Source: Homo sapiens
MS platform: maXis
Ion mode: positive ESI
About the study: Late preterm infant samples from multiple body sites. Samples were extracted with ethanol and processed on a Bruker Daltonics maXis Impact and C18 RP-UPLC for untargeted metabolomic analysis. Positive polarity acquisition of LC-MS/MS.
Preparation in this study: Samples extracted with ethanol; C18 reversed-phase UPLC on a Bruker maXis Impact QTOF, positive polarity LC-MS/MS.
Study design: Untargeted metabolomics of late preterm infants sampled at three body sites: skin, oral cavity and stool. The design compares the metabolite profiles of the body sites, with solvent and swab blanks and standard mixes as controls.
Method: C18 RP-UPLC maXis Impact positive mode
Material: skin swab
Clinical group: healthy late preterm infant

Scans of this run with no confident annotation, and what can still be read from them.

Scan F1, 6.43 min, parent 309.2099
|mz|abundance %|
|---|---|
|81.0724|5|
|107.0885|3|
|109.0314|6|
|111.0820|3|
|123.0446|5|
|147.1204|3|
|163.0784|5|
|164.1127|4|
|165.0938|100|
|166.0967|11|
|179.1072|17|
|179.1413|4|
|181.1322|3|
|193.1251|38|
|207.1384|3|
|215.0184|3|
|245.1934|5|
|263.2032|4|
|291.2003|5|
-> Tentative composition C18H29O4+. This scan alone may not settle the call. Some main peaks are unassigned, so the spectrum may be mixed.

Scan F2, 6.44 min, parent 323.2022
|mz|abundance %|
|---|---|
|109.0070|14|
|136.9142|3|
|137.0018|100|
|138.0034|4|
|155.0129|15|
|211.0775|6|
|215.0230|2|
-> Likely butyl 3-dibutoxyphosphorylpropanoate, CCCCOC(=O)CCP(=O)(OCCCC)OCCCC (C15H31O5P, [M+H]+).
Ranked candidates for C15H31O5P [M+H]+: 0.72 butyl 3-dibutoxyphosphorylpropanoate, CCCCOC(=O)CCP(=O)(OCCCC)OCCCC; 0.28 something else
Annotated peaks: 109.0070 = C2H6O3P+; 137.0018 = C3H6O4P+

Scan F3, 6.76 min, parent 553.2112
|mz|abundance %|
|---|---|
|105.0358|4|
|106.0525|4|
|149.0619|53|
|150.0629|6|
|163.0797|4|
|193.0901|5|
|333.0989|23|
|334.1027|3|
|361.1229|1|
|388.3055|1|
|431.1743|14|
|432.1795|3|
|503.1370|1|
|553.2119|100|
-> C28H34NaO10+; most likely C28H34O10 as [M+Na]+. No structure assigned.
Ranked candidates for C28H34O10 [M+Na]+: 0.07 bis[2-(2-benzoyloxyethoxy)ethyl] hexanedioate, O=C(CCCCC(=O)OCCOCCOC(=O)c1ccccc1)OCCOCCOC(=O)c1ccccc1; 0.04 O=C(CCC(=O)OCCOCCOC(=O)c1ccccc1)OCCCOCCCOC(=O)c1ccccc1 (in silico); 0.89 something else
Annotated peaks: 149.0619 = C9H9O2+; 431.1743 = C23H27O8+; 553.2119 = C28H34NaO10+ precursor

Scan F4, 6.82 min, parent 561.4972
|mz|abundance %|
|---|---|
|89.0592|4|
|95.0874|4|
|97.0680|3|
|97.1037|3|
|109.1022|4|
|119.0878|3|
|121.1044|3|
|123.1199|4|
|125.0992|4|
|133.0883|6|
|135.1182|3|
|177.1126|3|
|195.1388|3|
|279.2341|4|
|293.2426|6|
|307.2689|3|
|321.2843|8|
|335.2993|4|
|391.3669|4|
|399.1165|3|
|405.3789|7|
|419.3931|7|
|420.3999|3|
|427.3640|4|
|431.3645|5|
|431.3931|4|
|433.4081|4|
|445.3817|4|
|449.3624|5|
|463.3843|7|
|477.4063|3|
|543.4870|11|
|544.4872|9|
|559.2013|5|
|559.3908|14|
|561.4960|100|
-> Losses from the precursor: H2O to 543.4870. By mass alone: 135.1182 C10H15+, 109.1022 C8H13+, 95.0874 C7H11+, 89.0592 C4H9O2+. Often a marker: 89.0592 (polyethylene glycol unit); isomers are possible.

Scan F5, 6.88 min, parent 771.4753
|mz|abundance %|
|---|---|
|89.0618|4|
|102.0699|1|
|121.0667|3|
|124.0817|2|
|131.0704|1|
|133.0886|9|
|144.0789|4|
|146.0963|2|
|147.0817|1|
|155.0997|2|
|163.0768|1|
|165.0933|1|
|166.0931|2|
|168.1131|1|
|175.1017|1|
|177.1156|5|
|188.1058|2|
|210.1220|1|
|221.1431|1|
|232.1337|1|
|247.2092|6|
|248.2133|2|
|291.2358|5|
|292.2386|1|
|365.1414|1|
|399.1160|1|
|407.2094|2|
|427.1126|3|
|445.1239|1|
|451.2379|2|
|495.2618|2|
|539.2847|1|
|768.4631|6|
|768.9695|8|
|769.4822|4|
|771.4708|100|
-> By mass alone: 89.0618 C4H9O2+. Often a marker: 89.0618 (polyethylene glycol unit); isomers are possible.

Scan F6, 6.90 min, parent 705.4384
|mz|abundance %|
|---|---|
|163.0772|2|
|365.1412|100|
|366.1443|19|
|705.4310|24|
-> Tentative formulas, best first: C43H61O8+ (score 0.25, explains 95%).

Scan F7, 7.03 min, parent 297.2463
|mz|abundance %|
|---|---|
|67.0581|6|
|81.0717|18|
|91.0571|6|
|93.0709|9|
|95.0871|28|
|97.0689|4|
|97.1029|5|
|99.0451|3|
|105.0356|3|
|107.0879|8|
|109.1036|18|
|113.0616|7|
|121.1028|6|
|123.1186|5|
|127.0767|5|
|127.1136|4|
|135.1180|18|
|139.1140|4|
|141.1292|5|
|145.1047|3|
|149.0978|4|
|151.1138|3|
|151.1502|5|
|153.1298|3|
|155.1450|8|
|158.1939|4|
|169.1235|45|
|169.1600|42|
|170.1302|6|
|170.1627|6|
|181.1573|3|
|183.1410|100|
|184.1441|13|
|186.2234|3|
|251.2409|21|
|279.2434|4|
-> Tentative composition C18H33O3+. This scan alone may not settle the call.

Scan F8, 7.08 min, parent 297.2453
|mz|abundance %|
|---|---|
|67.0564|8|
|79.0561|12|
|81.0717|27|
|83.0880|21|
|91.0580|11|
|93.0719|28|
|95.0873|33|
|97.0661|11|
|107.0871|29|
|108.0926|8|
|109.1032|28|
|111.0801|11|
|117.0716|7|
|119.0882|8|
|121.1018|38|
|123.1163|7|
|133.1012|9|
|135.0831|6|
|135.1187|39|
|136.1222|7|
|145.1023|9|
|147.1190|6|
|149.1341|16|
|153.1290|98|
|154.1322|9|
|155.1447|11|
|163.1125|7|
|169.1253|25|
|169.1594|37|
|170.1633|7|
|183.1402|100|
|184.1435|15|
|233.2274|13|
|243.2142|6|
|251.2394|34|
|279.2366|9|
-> Composition C18H33O3+; not identified further. This scan alone may not settle the call.
Annotated peaks: 79.0561 = C6H7+; 81.0717 = C6H9+; 93.0719 = C7H9+; 95.0873 = C7H11+; 97.0661 = C6H9O+; 107.0871 = C8H11+; 109.1032 = C8H13+; 111.0801 = C7H11O+; 117.0716 = C9H9+; 121.1018 = C9H13+; 123.1163 = C9H15+; 133.1012 = C10H13+; 135.1187 = C10H15+; 145.1023 = C11H13+; 147.1190 = C11H15+; 149.1341 = C11H17+; 153.1290 = C10H17O+; 155.1447 = C10H19O+; 163.1125 = C11H15O+; 169.1594 = C11H21O+; 183.1402 = C11H19O2+; 233.2274 = C17H29+ loss of CH2O2 + H2O; 251.2394 = C17H31O+ loss of CH2O2

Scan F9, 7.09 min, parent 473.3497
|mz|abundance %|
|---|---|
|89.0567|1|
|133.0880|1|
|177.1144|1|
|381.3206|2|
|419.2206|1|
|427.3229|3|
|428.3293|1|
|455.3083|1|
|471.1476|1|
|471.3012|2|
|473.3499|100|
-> Tentative composition C26H49O7+. This scan alone may not settle the call.

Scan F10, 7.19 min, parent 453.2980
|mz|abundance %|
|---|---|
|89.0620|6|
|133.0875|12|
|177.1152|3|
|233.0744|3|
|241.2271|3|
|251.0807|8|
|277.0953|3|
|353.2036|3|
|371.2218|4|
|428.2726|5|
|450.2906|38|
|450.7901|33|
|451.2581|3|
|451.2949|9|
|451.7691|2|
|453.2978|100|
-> Tentative composition C27H42NaO4+. This ion alone may not settle the call.

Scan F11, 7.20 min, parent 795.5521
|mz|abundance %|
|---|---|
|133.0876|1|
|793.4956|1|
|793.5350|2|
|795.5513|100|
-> Tentative composition C39H80NaO14+. This ion alone may not settle the call.

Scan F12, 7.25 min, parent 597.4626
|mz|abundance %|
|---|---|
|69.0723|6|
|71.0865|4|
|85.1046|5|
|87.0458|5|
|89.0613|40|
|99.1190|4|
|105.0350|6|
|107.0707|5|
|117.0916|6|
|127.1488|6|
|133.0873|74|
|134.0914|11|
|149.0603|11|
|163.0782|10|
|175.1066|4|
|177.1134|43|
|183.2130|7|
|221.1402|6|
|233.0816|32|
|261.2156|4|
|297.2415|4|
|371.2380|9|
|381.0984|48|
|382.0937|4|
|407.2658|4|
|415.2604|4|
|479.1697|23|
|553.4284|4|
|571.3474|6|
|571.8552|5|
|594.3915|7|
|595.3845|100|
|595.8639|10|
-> Tentative composition C31H65O10+. This scan alone may not settle the call.

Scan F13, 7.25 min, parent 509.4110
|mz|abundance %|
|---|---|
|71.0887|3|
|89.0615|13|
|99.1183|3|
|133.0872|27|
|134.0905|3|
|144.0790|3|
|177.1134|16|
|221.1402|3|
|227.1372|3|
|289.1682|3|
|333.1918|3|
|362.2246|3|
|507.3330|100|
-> Tentative composition C27H57O8+. This scan alone may not settle the call. Some main peaks are unassigned, so the spectrum may be mixed.

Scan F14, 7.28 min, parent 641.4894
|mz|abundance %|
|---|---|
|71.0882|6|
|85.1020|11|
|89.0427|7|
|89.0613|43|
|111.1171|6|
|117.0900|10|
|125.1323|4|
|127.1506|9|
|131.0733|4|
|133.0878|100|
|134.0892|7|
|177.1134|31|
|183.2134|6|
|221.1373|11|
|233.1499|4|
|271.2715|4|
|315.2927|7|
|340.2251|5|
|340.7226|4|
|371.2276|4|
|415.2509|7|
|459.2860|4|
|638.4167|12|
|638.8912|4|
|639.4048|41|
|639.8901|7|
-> C33H69O11+; most likely C33H68O11 as [M+H]+. No structure assigned. This scan alone may not settle the call.
Ranked candidates for C33H68O11 [M+H]+: 0.27 C13-Alcohol-10-ethoxylate, CCCCCCCCCCCCCOCCOCCOCCOCCOCCOCCOCCOCCOCCOCCO; 0.73 something else
Annotated peaks: 85.1020 = C6H13+; 89.0613 = C4H9O2+; 111.1171 = C8H15+; 117.0900 = C6H13O2+; 133.0878 = C6H13O3+; 177.1134 = C8H17O4+; 221.1373 = C10H21O5+; 315.2927 = C19H39O3+; 415.2509 = C18H39O10+; 459.2860 = C20H43O11+

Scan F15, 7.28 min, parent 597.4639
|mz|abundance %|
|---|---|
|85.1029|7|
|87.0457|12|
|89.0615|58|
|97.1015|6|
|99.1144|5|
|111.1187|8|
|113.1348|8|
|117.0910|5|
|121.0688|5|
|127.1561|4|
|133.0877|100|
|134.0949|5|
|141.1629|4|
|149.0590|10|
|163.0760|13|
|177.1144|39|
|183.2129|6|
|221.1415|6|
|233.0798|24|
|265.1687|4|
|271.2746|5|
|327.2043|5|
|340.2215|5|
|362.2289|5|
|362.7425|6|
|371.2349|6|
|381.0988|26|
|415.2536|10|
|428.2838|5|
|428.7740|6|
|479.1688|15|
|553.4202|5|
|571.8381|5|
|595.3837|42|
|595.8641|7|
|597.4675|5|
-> C31H65O10+; most likely C31H64O10 as [M+H]+. No structure assigned. This scan alone may not settle the call.
Ranked candidates for C31H64O10 [M+H]+: 0.19 CCCCCCCCCCCCCOCCOCCOCCOCCOCCOCCOCCOCCOCCO; 0.03 CC(C)CCCCCCCCCCOCCOCCOCCOCCOCCOCCOCCOCCOCCO; 0.78 something else
Annotated peaks: 85.1029 = C6H13+; 87.0457 = C4H7O2+; 89.0615 = C4H9O2+; 97.1015 = C7H13+; 111.1187 = C8H15+; 117.0910 = C6H13O2+; 133.0877 = C6H13O3+; 149.0590 = C9H9O2+; 163.0760 = C10H11O2+; 177.1144 = C8H17O4+; 183.2129 = C13H27+; 327.2043 = C14H31O8+; 415.2536 = C18H39O10+

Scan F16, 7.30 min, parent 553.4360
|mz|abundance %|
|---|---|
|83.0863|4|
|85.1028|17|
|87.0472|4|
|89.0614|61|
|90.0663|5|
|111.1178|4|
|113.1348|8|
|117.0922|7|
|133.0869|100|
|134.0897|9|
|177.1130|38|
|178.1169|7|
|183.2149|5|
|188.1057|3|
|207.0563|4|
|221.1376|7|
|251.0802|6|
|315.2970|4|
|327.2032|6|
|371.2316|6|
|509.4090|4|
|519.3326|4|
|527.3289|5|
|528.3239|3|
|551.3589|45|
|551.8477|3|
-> C29H61O9+; most likely C29H60O9 as [M+H]+. No structure assigned. This scan alone may not settle the call.
Ranked candidates for C29H60O9 [M+H]+: 0.19 CCCCCCCCCCCCCOCCOCCOCCOCCOCCOCCOCCOCCO; 0.81 something else
Annotated peaks: 83.0863 = C6H11+; 85.1028 = C6H13+; 89.0614 = C4H9O2+; 111.1178 = C8H15+; 117.0922 = C6H13O2+; 133.0869 = C6H13O3+; 177.1130 = C8H17O4+; 221.1376 = C10H21O5+; 327.2032 = C14H31O8+; 371.2316 = C16H35O9+
